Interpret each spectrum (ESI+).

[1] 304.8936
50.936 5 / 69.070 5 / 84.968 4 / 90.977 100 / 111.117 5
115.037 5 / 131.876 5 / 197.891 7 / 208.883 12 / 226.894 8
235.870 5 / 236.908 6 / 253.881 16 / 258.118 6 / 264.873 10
Likely inorganic or metal-containing ion. Retention time: 0.1 min.

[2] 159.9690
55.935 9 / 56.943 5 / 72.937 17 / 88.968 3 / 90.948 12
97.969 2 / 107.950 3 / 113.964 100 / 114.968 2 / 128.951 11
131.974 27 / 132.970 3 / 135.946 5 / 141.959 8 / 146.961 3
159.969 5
Likely inorganic or metal-containing ion. Retention time: 0.2 min.

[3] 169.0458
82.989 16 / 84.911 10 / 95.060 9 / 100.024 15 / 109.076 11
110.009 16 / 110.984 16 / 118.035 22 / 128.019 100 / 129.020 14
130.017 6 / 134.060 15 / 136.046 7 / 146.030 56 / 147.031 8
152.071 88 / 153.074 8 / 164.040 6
Reads as magnesium adduct ion (MgC5H9N2O3+). This scan alone may not settle the call. Retention time: 0.2 min.

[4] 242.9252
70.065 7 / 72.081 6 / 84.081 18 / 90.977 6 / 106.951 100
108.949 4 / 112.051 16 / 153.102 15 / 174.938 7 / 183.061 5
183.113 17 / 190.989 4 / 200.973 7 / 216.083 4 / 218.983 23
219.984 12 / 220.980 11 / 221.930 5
Likely inorganic or metal-containing ion. Retention time: 0.2 min.

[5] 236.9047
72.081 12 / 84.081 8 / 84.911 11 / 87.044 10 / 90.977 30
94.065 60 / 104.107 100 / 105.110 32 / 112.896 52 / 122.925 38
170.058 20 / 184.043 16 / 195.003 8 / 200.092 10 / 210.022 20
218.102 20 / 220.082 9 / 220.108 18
No formula scored well. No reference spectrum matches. Retention time: 0.2 min.

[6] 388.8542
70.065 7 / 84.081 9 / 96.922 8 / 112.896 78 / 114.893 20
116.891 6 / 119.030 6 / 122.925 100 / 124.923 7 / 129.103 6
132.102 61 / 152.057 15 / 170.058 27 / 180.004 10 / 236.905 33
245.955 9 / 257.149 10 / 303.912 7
Fragments with one fitting formula: 132.102 C6H14NO2+, 129.103 C6H13N2O+, 84.081 C5H10N+, 70.065 C4H8N+. No formula scored well. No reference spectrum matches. Retention time: 0.2 min.

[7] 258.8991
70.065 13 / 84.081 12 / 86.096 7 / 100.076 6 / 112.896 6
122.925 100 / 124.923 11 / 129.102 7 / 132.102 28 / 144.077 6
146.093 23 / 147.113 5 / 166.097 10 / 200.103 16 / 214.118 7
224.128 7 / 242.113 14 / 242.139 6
Likely inorganic or metal-containing ion. This scan alone may not settle the call. Retention time: 0.2 min.

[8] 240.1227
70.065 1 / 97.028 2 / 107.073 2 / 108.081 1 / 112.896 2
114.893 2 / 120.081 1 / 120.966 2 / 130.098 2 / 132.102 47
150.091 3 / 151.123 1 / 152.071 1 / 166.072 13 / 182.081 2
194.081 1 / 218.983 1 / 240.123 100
Best ion formula, uncertain: C12H18NO4+. Retention time: 0.2 min.
Peak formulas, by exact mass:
- 132.102 C6H14NO2+
- 150.091 C9H12NO+ loss of C3H6O3
- 240.123 C12H18NO4+ precursor

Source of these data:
Species: Homo sapiens
Instrument: Q Exactive
Preparation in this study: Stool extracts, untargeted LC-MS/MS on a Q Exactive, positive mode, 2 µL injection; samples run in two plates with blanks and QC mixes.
Clinical group: schizophrenia
Material: stool
Method: positive mode, Q Exactive
Dataset: Schizophrenia and aging study
MassIVE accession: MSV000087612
